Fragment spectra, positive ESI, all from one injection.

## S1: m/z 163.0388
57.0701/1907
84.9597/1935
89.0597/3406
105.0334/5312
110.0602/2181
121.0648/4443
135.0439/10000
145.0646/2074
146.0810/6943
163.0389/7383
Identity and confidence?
Precursor loses CO to 135.0439. Assigned ions: 135.0439 C8H7O2+, 105.0334 C7H5O+. Composition C9H7O3+; not identified further. Observed at 2.0 min.

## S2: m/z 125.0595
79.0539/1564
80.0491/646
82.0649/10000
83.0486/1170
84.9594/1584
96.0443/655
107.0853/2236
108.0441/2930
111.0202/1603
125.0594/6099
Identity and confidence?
Precursor loses C2H2O to 83.0486, CH2O2 to 79.0539. Ion C7H9O2+, likely [M+H]+ of C7H8O2; structure open. Observed at 2.0 min.

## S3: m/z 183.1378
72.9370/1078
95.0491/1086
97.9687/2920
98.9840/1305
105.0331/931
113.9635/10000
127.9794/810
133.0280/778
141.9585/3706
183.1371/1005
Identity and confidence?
Ion C11H19O2+, likely [M+H]+ of C11H18O2; structure open. Some main peaks are unassigned, so the spectrum may be mixed. Observed at 2.0 min.

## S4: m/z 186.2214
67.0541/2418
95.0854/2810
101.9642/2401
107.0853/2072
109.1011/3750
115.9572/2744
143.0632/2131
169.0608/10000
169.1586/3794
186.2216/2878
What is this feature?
Best ion formula, uncertain: C12H28N+. Some main peaks are unassigned, so the spectrum may be mixed. Observed at 2.0 min.

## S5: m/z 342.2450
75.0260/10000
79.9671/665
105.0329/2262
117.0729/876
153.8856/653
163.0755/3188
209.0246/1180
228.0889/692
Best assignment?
Formula candidates: C19H36NO2S+ (68% of fragment height). If right, neutral C19H35NO2S, [M+H]+. Under C19H36NO2S+: assigned ions: 163.0755 C10H11O2+, 75.0260 C3H7S+. Observed at 2.0 min.

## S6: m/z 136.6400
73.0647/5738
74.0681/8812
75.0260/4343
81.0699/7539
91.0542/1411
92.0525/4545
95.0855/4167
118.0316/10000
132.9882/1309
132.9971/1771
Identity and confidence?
Unassigned. Observed at 2.1 min.

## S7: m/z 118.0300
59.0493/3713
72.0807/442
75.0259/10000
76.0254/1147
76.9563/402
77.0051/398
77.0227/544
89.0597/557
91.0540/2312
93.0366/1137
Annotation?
Peaks explained: 75.0259 C3H7S+, 59.0493 C3H7O+. Best ion formula, uncertain: C4H8NOS+. Estimated probability 0.84. Observed at 2.1 min.

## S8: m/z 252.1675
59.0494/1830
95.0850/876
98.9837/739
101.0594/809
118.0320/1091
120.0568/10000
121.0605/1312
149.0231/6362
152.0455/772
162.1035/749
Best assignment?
Low-mass fragments fit 101.0594 C5H9O2+, 95.0850 C7H11+, 59.0494 C3H7O+. Observed at 2.1 min.

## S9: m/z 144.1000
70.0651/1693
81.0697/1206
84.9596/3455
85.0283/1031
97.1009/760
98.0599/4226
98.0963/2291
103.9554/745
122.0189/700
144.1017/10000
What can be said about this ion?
Low-mass fragments fit 98.0963 C6H12N+, 98.0599 C5H8NO+, 85.0283 C4H5O2+, 81.0697 C6H9+, 70.0651 C4H8N+. Commonly read as 70.0651 (proline immonium), though other structures fit. Observed at 2.1 min.

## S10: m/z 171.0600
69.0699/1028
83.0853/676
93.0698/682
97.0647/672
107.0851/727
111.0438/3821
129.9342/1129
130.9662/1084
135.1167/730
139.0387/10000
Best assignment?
Low-mass fragments fit 97.0647 C6H9O+, 93.0698 C7H9+, 83.0853 C6H11+, 69.0699 C5H9+. Observed at 2.2 min.

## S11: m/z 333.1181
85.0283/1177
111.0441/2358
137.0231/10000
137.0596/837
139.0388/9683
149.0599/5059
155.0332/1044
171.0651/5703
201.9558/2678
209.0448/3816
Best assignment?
Precursor loses C6H10O5 to 171.0651. Fragment formulas: 171.0651 C8H11O4+, 149.0599 C9H9O2+, 139.0388 C7H7O3+, 137.0231 C7H5O3+. Ion C14H21O9+, likely [M+H]+ of C14H20O9; structure open. Estimated probability 0.72. Observed at 2.3 min.
Ranked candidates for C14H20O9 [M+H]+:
- Koaburaside, COc1cc(OC2OC(CO)C(O)C(O)C2O)cc(OC)c1O 0.05
- COC1=CC(=O)C=C(OC)C1OC1OC(CO)C(O)C(O)C1O 0.04
- COc1ccc(O)c(OC2OC(CO)C(O)C(O)C2O)c1OC 0.03
- not listed 0.88

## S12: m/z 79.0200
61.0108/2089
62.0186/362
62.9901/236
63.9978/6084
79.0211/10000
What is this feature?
Composition C2H7OS+; not identified further. Estimated probability 0.91. Observed at 2.3 min.
Ranked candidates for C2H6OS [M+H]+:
- Dimethyl sulfoxide, C[S+](C)[O-] 0.15
- 2-Mercaptoethanol, OCCS 0.07
- methylsulfanyloxymethane, COSC 0.04
- C=S(C)O 0.04
- 1-sulfanylethanol, CC(O)S 0.04
- not listed 0.66

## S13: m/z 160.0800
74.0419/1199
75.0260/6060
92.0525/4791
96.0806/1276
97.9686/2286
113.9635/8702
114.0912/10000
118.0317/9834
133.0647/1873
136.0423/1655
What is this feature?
Low-mass fragments fit 114.0912 C6H12NO+, 96.0806 C6H10N+. Observed at 2.3 min.

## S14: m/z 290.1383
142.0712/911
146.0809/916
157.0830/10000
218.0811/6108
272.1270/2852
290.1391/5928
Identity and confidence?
Precursor loses H2O to 272.1270. Ion C16H20NO4+, likely [M+H]+ of C16H19NO4; structure open. Observed at 2.3 min.

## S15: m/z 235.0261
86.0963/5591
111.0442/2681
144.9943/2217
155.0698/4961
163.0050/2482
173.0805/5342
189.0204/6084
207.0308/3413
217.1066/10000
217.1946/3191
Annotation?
Precursor loses CO to 207.0308, CH2O2 to 189.0204, SO3 to 155.0698. Low-mass fragments fit 155.0698 C8H11O3+, 111.0442 C6H7O2+. Observed at 2.4 min.

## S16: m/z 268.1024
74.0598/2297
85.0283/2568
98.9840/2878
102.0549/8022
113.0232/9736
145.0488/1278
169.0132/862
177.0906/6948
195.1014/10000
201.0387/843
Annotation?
Fragments: 169.0132 C7H5O5+, 145.0488 C6H9O4+, 113.0232 C5H5O3+, 85.0283 C4H5O2+. Composition C9H18NO8+; not identified further. Estimated probability 0.98. Observed at 2.4 min.

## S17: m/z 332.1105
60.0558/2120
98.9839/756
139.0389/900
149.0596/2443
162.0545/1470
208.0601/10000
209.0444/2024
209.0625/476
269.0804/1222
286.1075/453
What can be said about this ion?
Low-mass fragments fit 139.0389 C7H7O3+. Observed at 2.4 min.

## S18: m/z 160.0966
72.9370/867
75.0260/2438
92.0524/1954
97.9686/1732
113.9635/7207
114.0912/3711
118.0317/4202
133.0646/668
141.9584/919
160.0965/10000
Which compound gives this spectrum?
Precursor loses CH2O2 to 114.0912. Ion C7H14NO3+, likely [M+H]+ of C7H13NO3; structure open. Some main peaks are unassigned, so the spectrum may be mixed. Observed at 2.5 min.

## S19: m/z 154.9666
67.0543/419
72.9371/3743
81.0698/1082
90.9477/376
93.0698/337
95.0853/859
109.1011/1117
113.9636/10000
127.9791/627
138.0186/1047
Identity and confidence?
Reads as inorganic or metal-containing ion. Estimated probability 0.80. Observed at 2.5 min.

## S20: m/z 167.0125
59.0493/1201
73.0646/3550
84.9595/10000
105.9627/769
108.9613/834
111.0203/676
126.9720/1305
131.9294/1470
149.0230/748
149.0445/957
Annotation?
Low-mass fragments fit 59.0493 C3H7O+. Observed at 2.5 min.

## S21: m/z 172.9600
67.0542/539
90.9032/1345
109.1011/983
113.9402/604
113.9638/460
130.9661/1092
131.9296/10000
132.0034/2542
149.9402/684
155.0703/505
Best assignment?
Reads as inorganic or metal-containing ion. Estimated probability 0.80. Observed at 2.5 min.

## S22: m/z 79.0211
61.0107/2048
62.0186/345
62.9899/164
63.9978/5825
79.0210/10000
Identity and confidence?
Precursor loses H2O to 61.0107. Likely Dimethyl sulfoxide, C[S+](C)[O-] or a close isomer (C2H6OS, [M+H]+). Estimated probability 0.87. Observed at 2.5 min.
Ranked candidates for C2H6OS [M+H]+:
- Dimethyl sulfoxide, C[S+](C)[O-] 0.45
- not listed 0.55

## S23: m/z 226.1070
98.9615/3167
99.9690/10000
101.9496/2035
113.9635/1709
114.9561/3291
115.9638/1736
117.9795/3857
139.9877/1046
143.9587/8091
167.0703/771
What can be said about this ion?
Composition C11H16NO4+; not identified further. This ion alone may not settle the call. Some main peaks are unassigned, so the spectrum may be mixed. Observed at 2.6 min.

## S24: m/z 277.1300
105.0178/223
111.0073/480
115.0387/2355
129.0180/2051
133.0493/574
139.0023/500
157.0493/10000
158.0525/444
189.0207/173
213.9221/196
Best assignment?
Low-mass fragments fit 115.0387 C5H7O3+. Observed at 2.6 min.

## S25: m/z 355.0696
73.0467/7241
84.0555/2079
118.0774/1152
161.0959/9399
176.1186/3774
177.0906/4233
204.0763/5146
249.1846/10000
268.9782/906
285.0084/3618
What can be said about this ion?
Reads as siloxane background ion. A better scan would help confirm this. Estimated probability 0.93. Observed at 2.6 min.

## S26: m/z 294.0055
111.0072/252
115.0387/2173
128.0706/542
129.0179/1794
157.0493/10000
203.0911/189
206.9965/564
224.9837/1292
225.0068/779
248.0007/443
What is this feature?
No confident match or formula. Observed at 2.7 min.

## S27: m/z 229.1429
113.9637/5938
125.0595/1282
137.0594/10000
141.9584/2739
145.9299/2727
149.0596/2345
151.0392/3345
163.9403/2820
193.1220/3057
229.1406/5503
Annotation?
Precursor loses 2 H2O to 193.1220. Low-mass fragments fit 125.0595 C7H9O2+. Observed at 2.7 min.

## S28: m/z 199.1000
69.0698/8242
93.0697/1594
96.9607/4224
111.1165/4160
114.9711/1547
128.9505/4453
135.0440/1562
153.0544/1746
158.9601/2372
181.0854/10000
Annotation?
Low-mass fragments fit 111.1165 C8H15+, 93.0697 C7H9+, 69.0698 C5H9+. Observed at 2.8 min.

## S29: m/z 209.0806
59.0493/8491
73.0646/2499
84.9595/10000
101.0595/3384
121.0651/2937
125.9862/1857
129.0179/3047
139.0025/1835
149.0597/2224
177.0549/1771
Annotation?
Precursor loses CH4O to 177.0549, C2H4O2 to 149.0597. Composition C11H13O4+; not identified further. Estimated probability 1.00. Observed at 2.8 min.
Ranked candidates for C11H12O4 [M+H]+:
- Sinapaldehyde, COc1cc(C=CC=O)cc(OC)c1O 0.19
- Methyl ferulate, COC(=O)C=Cc1ccc(O)c(OC)c1 0.06
- not listed 0.75

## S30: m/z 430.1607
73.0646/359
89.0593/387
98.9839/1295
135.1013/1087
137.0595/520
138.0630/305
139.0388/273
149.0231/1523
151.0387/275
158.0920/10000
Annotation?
Low-mass fragments fit 158.0920 C6H12N3O2+, 135.1013 C6H15O3+. Formula candidates: C16H29N3NaO7S+ (96% of fragment height). Observed at 2.8 min.

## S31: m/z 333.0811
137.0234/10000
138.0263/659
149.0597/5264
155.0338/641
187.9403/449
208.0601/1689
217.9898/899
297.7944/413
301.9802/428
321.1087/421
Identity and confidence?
Best ion formula, uncertain: C13H17O10+. Estimated probability 0.79. Observed at 2.9 min.

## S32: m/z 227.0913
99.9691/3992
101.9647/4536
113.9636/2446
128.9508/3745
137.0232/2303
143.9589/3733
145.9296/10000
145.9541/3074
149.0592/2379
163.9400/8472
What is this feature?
Fragment formulas: 149.0592 C9H9O2+, 137.0232 C7H5O3+. Ion C11H15O5+, likely [M+H]+ of C11H14O5; structure open. Some main peaks are unassigned, so the spectrum may be mixed. Observed at 2.9 min.

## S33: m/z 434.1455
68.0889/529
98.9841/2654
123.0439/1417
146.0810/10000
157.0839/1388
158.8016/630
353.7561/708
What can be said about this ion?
Low-mass fragments fit 146.0810 C6H12NO3+, 123.0439 C7H7O2+. Observed at 2.9 min.

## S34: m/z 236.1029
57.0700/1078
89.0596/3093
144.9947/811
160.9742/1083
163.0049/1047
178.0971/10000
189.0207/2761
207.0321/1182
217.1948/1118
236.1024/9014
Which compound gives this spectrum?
Low-mass fragments fit 89.0596 C4H9O2+, 57.0700 C4H9+. Commonly read as 89.0596 (polyethylene glycol unit), though other structures fit. Observed at 2.9 min.

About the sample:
Listed for the study as a whole: Bacteria, Fungi
Acquired on: Q Exactive Plus
Study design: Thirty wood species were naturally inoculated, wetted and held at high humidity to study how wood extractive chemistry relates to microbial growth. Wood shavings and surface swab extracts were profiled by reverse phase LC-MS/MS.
Material: wood shavings extract
Method: reverse phase LC-MS/MS, Q Exactive Plus
Extract: 50% methanol soak
Study: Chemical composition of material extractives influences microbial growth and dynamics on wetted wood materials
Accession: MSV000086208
